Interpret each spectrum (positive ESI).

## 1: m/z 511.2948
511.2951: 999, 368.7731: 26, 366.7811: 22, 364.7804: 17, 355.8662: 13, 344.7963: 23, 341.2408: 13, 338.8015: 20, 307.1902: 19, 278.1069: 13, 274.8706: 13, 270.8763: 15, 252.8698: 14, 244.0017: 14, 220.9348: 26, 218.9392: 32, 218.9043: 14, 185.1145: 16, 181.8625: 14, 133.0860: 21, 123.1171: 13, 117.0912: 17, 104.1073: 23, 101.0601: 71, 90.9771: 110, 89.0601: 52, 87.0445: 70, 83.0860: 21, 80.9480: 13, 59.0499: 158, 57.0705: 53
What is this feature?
Ion formula probably C29H45NaO4P+. This ion alone may not settle the call. It comes off at 2311 s.

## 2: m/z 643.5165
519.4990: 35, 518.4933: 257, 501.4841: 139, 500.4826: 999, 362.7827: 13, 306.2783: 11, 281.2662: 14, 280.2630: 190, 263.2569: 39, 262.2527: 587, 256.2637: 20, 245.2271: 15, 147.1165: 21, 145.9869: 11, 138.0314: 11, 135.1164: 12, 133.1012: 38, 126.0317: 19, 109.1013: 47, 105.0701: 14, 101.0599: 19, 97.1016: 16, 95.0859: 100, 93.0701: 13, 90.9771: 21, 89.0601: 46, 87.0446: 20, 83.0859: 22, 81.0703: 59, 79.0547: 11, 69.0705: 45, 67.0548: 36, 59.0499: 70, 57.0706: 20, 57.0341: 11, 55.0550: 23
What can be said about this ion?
Tentatively CCCCCCCCCC=CCCC=CC(O)C(COP(=O)(O)CCN)NC(=O)CCCCCCCCCCCCCCC or a related isomer (C36H71N2O5P, [M+H]+). Class: Sphingolipids. (p = 0.52). It comes off at 2313 s.
Chance of each structure for C36H71N2O5P [M+H]+: CCCCCCCCCC=CCCC=CC(O)C(COP(=O)(O)CCN)NC(=O)CCCCCCCCCCCCCCC 0.38 | something else 0.62
Annotated peaks: 59.0499 C3H7O+ | 69.0705 C5H9+ | 81.0703 C6H9+ | 95.0859 C7H11+ | 109.1013 C8H13+ | 262.2527 C18H32N+ | 500.4826 C34H62NO+ | 518.4933 C34H64NO2+

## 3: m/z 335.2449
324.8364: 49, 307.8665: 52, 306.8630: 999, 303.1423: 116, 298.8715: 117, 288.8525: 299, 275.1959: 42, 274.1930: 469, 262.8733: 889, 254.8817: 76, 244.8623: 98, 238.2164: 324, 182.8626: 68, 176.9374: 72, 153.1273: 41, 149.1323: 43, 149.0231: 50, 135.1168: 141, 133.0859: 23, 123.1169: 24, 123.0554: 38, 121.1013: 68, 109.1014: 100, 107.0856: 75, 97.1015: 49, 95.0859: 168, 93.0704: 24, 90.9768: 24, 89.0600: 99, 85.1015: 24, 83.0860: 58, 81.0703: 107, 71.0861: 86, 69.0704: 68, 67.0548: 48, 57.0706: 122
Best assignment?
By mass alone: 135.1168 C10H15+, 121.1013 C9H13+, 109.1014 C8H13+, 107.0856 C8H11+, 95.0859 C7H11+, 89.0600 C4H9O2+, 83.0860 C6H11+, 81.0703 C6H9+, 71.0861 C5H11+, 69.0704 C5H9+. No confident formula. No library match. It comes off at 2313 s.

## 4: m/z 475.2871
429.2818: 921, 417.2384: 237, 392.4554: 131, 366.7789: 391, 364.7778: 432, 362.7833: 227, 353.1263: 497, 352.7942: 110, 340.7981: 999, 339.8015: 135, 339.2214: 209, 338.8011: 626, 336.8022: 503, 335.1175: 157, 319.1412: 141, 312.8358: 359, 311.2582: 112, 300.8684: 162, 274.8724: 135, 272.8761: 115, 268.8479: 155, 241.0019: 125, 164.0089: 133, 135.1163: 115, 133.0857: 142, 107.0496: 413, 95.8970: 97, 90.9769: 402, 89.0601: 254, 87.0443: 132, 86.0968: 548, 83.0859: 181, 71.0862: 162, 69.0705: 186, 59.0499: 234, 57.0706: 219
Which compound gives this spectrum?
By mass alone: 107.0496 C7H7O+, 89.0601 C4H9O2+, 87.0443 C4H7O2+, 86.0968 C5H12N+, 83.0859 C6H11+, 71.0862 C5H11+, 69.0705 C5H9+. Often a marker: 89.0601 (polyethylene glycol unit), 86.0968 (leucine or isoleucine immonium); isomers are possible. No confident formula. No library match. It comes off at 2315 s.

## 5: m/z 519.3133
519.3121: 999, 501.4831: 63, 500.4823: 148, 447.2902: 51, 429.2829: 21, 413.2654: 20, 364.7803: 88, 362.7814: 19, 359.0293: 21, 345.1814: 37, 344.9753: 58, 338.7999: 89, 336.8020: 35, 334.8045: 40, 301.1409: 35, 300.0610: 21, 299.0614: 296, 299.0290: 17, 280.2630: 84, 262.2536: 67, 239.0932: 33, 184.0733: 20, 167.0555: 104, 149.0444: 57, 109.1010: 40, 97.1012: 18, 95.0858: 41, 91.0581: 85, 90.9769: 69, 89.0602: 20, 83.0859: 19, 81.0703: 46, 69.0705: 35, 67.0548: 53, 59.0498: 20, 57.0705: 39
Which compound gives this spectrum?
Reads as siloxane background ion. A better scan would help confirm this. (p = 0.93). It comes off at 2317 s.

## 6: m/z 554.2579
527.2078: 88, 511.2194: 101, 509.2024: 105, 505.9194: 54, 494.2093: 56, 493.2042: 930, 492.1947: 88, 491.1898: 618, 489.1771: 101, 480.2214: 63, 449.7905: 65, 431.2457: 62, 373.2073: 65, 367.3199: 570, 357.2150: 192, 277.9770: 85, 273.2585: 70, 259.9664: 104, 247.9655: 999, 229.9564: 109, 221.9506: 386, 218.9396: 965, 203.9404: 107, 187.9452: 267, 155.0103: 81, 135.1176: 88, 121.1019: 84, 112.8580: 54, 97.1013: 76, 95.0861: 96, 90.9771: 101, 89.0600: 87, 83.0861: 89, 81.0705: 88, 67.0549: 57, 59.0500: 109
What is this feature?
Precursor loses C2H7N to 509.2024. By mass alone: 135.1176 C10H15+, 121.1019 C9H13+, 97.1013 C7H13+, 95.0861 C7H11+, 89.0600 C4H9O2+, 83.0861 C6H11+, 81.0705 C6H9+, 67.0549 C5H7+. No confident formula. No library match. It comes off at 2320 s.

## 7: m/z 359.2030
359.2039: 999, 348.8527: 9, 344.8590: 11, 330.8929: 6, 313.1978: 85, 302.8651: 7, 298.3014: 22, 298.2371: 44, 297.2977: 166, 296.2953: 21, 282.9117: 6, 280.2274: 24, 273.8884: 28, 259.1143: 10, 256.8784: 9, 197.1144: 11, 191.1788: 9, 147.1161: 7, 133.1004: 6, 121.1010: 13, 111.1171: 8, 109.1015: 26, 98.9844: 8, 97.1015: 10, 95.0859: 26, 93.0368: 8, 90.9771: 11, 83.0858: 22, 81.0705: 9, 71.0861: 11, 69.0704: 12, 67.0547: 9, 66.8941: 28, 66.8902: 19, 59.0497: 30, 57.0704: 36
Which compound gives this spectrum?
Precursor loses CH2O2 to 313.1978. By mass alone: 121.1010 C9H13+, 109.1015 C8H13+, 97.1015 C7H13+, 95.0859 C7H11+, 83.0858 C6H11+, 81.0705 C6H9+, 71.0861 C5H11+, 69.0704 C5H9+, 67.0547 C5H7+, 59.0497 C3H7O+, 57.0704 C4H9+. No confident formula. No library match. It comes off at 2324 s.

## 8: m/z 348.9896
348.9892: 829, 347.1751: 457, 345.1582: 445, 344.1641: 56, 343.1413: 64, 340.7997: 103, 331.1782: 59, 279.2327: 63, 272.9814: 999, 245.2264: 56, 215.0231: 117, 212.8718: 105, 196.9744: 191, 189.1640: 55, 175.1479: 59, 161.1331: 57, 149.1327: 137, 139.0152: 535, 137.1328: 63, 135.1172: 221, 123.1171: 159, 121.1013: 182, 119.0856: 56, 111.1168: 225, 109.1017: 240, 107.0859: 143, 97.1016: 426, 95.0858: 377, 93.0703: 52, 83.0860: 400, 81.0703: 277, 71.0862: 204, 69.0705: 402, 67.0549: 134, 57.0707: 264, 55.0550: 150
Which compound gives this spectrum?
Ion formula probably C9H18Cl3NaO4P+. (p = 0.59). It comes off at 2325 s.
Annotated peaks: 55.0550 C4H7+ | 57.0707 C4H9+ | 67.0549 C5H7+ | 69.0705 C5H9+ | 71.0862 C5H11+ | 81.0703 C6H9+ | 83.0860 C6H11+ | 93.0703 C7H9+ | 95.0858 C7H11+ | 97.1016 C7H13+ | 107.0859 C8H11+ | 109.1017 C8H13+ | 111.1168 C8H15+ | 119.0856 C9H11+ | 121.1013 C9H13+ | 123.1171 C9H15+ | 215.0231 C6H13ClO4P+ | 348.9892 C9H18Cl3NaO4P+ (precursor)

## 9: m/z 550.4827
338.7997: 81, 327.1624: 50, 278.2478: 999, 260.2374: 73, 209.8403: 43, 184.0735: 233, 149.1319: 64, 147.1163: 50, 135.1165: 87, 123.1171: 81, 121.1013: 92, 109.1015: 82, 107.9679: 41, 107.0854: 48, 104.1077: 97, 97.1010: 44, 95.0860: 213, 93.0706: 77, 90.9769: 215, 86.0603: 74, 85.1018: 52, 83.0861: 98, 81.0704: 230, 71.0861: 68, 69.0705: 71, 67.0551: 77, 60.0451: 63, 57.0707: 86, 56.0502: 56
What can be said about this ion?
Tentatively the lipid Cer 34:3;O3 (C34H63NO4, [M+H]+). (p = 0.61). It comes off at 2326 s.
Annotated peaks: 56.0502 C3H6N+ | 57.0707 C4H9+ | 60.0451 C2H6NO+ | 67.0551 C5H7+ | 69.0705 C5H9+ | 71.0861 C5H11+ | 81.0704 C6H9+ | 83.0861 C6H11+ | 85.1018 C6H13+ | 86.0603 C4H8NO+ | 93.0706 C7H9+ | 95.0860 C7H11+ | 97.1010 C7H13+ | 104.1077 C5H14NO+ | 107.0854 C8H11+ | 109.1015 C8H13+ | 121.1013 C9H13+ | 123.1171 C9H15+ | 135.1165 C10H15+ | 147.1163 C11H15+ | 184.0735 C9H12O4+• | 260.2374 C18H30N+ | 278.2478 C18H32NO+

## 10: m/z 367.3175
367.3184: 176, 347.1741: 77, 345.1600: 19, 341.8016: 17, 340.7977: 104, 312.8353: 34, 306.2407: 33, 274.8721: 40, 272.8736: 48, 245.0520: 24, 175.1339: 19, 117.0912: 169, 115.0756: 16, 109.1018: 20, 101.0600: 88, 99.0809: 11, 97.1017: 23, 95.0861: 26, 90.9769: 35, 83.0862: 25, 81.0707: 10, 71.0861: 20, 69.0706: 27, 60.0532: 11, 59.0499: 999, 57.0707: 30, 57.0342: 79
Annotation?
By mass alone: 117.0912 C6H13O2+, 101.0600 C5H9O2+. No confident formula. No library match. It comes off at 2328 s.

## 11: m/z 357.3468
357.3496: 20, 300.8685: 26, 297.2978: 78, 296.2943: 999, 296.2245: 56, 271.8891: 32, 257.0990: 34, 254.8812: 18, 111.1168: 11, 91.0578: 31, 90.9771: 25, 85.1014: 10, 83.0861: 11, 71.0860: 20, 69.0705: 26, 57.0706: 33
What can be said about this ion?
Ion formula probably C21H45N2O2+. It comes off at 2328 s.

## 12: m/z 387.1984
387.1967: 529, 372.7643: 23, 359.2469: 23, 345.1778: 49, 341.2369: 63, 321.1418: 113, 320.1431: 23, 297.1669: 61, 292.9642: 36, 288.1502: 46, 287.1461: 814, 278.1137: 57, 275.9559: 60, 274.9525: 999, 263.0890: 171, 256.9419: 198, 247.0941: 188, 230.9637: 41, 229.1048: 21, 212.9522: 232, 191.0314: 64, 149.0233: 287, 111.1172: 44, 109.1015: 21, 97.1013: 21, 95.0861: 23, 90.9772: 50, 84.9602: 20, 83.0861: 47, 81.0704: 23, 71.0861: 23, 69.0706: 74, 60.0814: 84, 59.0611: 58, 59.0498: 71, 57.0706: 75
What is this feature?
By mass alone: 149.0233 C8H5O3+, 69.0706 C5H9+, 60.0814 C3H10N+, 59.0498 C3H7O+. Often a marker: 149.0233 (phthalate); isomers are possible. No confident formula. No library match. It comes off at 2329 s.

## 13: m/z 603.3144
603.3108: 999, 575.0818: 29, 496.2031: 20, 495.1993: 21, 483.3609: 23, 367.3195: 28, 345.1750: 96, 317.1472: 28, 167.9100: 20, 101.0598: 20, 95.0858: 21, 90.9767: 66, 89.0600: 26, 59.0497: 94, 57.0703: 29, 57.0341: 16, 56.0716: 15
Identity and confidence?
By mass alone: 101.0598 C5H9O2+, 95.0858 C7H11+, 89.0600 C4H9O2+, 59.0497 C3H7O+, 57.0703 C4H9+, 57.0341 C3H5O+. Often a marker: 89.0600 (polyethylene glycol unit); isomers are possible. No confident formula. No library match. It comes off at 2332 s.

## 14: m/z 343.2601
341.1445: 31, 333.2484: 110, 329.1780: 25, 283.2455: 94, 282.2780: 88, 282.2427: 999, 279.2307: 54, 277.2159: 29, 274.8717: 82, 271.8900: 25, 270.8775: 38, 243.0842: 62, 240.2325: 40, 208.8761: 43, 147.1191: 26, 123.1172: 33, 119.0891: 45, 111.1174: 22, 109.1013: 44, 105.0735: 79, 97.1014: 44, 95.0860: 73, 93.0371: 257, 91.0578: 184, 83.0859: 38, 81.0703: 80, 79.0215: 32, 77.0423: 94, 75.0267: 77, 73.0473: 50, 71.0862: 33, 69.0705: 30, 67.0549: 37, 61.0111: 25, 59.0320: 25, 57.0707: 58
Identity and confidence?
The ion is C21H36NaO2+. This ion alone may not settle the call. Much of the strong signal is not assigned to this ion. It comes off at 2333 s.

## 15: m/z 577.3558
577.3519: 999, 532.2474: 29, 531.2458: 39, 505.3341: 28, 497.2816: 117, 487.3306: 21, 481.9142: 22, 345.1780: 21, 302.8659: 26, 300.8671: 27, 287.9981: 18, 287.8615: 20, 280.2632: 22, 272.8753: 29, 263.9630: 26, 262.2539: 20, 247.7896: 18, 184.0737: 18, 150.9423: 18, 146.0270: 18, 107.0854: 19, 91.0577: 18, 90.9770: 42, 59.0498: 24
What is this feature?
By mass alone: 107.0854 C8H11+, 59.0498 C3H7O+. No confident formula. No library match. It comes off at 2333 s.

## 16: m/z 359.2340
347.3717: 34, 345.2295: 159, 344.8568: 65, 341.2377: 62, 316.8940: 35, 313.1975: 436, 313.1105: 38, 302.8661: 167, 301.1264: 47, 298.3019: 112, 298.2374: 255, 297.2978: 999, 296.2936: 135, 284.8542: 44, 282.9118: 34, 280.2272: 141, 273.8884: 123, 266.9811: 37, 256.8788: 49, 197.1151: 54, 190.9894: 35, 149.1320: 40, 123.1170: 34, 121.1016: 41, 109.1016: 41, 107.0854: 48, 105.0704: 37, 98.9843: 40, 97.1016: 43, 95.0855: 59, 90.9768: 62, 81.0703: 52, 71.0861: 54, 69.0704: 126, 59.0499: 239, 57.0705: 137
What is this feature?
Ion formula probably C21H36KO2+. This ion alone may not settle the call. It comes off at 2337 s.

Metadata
Organism or sample type: Bathymodiolus brooksi
MS platform: Q Exactive
Study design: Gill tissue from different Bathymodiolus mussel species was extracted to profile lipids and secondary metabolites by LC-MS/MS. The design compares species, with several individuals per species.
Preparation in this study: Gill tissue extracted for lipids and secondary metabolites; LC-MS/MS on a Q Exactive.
Material: gill tissue
Title: Bathymodiolus comp
